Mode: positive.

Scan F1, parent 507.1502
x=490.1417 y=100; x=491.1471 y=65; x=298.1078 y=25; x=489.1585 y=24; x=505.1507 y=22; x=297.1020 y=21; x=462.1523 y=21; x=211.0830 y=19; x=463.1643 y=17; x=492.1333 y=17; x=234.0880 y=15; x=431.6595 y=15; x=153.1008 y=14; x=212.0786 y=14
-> Precursor loses CO2 to 463.1643. Elutes at 5.1 min.

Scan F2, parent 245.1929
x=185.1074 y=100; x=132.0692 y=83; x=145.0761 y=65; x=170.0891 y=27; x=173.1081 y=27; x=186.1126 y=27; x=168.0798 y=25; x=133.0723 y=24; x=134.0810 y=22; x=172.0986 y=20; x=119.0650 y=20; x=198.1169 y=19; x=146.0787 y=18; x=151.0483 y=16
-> Ion formula probably C13H26NO3+. What was isolated is the M+1 isotope of that ion. Elutes at 5.1 min.

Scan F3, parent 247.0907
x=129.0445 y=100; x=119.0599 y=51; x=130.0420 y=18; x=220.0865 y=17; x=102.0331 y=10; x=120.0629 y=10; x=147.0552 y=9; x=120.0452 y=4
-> Tentative formulas, best first: C9H15N2O6+ (80% of fragment height); C13H15N2OS+ (80% of fragment height). If right, neutral C9H14N2O6, [M+H]+. Assuming C9H15N2O6+: fragment formulas: 147.0552 C8H7N2O+, 129.0445 C8H5N2+, 120.0452 C7H6NO+, 119.0599 C7H7N2+, 102.0331 C7H4N+. Elutes at 5.1 min.

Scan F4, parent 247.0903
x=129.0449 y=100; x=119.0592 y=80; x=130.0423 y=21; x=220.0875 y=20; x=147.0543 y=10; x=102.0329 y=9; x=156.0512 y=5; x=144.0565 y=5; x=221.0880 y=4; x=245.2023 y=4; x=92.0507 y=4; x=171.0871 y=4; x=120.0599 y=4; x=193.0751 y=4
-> Tentative formulas, best first: C13H15N2OS+ (74% of fragment height); C9H15N2O6+ (62% of fragment height); C10H13F2N2O3+ (78% of fragment height). Elutes at 5.2 min.

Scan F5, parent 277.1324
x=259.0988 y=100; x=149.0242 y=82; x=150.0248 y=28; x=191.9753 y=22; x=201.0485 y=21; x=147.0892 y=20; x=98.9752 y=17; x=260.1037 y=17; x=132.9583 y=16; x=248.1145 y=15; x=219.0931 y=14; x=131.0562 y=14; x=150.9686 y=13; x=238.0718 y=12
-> Tentative formulas, best first: C10H21N4O3S+ (49% of fragment height). Elutes at 5.5 min.

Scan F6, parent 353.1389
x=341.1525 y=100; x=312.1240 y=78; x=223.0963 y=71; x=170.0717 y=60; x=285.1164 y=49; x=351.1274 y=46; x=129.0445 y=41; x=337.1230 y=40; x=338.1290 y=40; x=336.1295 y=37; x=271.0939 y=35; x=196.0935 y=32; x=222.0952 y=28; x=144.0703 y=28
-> Not annotated. Elutes at 5.6 min.

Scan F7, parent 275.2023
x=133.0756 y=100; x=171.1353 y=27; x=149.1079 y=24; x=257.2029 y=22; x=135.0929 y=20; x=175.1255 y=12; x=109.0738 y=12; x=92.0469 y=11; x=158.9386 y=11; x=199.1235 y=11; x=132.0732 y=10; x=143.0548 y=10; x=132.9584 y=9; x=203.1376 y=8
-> Unassigned. Elutes at 5.6 min.

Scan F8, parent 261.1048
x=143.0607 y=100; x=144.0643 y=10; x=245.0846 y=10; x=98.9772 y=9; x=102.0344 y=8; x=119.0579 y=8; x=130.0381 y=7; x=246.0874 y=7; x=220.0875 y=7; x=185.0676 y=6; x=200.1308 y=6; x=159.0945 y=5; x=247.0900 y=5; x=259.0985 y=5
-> Tentative formulas, best first: C14H17N2OS+ (53% of fragment height). Elutes at 5.7 min.

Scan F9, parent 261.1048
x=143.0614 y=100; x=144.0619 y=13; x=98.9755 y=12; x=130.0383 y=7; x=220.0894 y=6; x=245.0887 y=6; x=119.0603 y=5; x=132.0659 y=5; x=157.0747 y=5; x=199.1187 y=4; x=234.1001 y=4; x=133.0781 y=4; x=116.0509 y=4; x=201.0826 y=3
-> Tentative formulas, best first: C14H17N2OS+ (66% of fragment height). If right, neutral C14H16N2OS, [M+H]+. Assuming C14H17N2OS+: peaks explained: 157.0747 C10H9N2+, 143.0614 C9H7N2+, 119.0603 C7H7N2+. Elutes at 5.7 min.

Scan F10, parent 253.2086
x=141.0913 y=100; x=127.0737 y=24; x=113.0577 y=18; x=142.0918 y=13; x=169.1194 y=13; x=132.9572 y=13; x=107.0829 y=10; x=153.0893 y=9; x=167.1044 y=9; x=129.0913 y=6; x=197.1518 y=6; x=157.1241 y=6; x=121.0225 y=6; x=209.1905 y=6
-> Unassigned. Elutes at 6.3 min.

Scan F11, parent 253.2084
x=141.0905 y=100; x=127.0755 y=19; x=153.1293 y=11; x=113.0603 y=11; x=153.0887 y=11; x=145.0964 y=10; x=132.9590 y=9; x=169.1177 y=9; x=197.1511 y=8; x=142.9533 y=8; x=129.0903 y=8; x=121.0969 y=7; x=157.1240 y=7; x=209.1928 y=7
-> No annotation. Elutes at 6.3 min.

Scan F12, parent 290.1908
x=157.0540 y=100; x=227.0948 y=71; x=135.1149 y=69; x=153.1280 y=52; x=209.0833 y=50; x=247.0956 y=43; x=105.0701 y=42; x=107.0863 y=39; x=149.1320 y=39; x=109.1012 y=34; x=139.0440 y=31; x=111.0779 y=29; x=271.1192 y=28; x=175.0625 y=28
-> By mass alone: 107.0863 C8H11+. Elutes at 6.3 min.

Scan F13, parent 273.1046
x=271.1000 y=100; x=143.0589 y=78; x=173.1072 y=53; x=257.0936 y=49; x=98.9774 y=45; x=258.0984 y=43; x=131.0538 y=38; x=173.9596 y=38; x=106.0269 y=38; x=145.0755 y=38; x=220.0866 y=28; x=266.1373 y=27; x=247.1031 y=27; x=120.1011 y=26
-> By mass alone: 120.1011 C5H14NO2+. Elutes at 6.4 min.

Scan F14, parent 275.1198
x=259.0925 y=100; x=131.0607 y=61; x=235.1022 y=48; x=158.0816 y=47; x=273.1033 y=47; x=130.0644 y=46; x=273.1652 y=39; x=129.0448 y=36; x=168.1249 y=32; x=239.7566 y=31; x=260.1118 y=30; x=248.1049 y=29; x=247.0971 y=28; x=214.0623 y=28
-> Tentative formulas, best first: C15H19N2OS+ (54% of fragment height). Elutes at 6.5 min.

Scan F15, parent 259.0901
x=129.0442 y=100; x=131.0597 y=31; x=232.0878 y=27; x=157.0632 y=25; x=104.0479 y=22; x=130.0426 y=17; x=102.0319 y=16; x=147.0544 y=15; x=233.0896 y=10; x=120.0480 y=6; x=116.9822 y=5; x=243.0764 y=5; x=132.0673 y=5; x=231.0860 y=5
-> Tentative formulas, best first: C10H15N2O6+ (70% of fragment height). Elutes at 6.5 min.

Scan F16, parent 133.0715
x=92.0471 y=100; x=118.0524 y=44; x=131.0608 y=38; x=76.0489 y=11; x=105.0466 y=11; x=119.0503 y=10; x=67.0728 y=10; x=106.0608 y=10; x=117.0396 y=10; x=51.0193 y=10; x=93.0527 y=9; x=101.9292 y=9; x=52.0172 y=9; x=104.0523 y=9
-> Precursor loses HCN to 106.0608. By mass alone: 52.0172 C3H2N+. Elutes at 8.2 min.

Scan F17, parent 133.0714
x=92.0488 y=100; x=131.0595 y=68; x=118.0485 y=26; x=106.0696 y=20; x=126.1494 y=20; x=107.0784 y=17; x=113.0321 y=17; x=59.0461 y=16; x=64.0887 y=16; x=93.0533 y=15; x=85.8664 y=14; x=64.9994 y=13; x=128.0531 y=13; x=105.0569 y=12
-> By mass alone: 118.0485 C4H8NO3+. Elutes at 9.2 min.

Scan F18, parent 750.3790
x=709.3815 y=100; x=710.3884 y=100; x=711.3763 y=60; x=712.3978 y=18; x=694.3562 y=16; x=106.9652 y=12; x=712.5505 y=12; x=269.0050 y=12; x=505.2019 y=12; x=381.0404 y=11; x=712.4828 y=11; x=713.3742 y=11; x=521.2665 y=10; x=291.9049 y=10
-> Tentative formulas, best first: C49H52NO6+ (72% of fragment height); C42H56NO11+ (72% of fragment height). Elutes at 9.4 min.

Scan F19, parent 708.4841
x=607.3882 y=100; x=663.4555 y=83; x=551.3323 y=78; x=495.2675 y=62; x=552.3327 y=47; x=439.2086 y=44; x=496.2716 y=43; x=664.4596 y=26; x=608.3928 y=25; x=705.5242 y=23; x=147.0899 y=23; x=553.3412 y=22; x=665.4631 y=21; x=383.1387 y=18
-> Tentative formulas, best first: C36H70NO12+ (82% of fragment height). Elutes at 9.5 min.

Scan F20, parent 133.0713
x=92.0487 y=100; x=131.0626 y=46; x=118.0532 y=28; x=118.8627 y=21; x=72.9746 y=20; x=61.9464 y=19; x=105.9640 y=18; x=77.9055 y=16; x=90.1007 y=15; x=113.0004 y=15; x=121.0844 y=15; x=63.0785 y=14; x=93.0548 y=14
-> No confident match or formula. Elutes at 10.2 min.

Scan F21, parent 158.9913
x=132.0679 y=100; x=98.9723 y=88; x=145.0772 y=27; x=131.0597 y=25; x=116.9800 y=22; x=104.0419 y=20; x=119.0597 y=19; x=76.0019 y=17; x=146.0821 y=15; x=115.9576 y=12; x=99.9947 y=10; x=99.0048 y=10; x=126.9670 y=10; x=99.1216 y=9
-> Reads as inorganic or metal-containing ion. This scan alone may not settle the call. (p = 0.74). Elutes at 10.8 min.

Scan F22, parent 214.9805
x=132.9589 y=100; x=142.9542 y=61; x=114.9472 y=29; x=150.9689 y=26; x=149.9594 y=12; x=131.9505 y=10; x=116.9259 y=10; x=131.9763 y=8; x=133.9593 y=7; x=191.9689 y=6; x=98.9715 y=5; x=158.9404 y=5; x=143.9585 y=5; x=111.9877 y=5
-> Reads as inorganic or metal-containing ion. (p = 0.80). Elutes at 10.9 min.

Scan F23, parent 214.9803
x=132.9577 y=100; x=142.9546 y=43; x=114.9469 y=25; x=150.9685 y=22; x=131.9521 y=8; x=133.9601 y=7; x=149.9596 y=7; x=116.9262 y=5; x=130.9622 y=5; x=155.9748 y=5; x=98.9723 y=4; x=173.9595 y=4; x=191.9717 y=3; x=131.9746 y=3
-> Reads as inorganic or metal-containing ion. (p = 0.80). Elutes at 10.9 min.

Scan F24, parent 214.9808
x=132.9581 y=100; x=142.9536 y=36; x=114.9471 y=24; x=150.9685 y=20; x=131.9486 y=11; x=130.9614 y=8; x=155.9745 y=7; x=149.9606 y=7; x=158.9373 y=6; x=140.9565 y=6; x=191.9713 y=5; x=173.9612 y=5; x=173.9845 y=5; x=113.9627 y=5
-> Reads as inorganic or metal-containing ion. (p = 0.80). Elutes at 10.9 min.

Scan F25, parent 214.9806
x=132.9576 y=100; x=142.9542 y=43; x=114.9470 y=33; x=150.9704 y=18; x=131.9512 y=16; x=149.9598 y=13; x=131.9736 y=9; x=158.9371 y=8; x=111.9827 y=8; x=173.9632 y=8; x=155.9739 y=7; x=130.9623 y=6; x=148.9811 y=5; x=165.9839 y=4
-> Reads as inorganic or metal-containing ion. (p = 0.80). Elutes at 11.0 min.

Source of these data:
Mass spectrometer: impact
Study design: Marine sea surface water and sea spray aerosol samples were collected over a period of weeks in a mesocosm-type study (CAICE). Surface water was extracted on C18 or carbon (CARB) solid-phase filters and compared with aerosol samples by LC-MS.
Material: sea spray aerosol
Method: injection 10 uL
Extract: aerosol headspace collection
Title: CAICE CARB C18 Aerosol Headspace Samples Maxis Impact LCMS Runs
Accession: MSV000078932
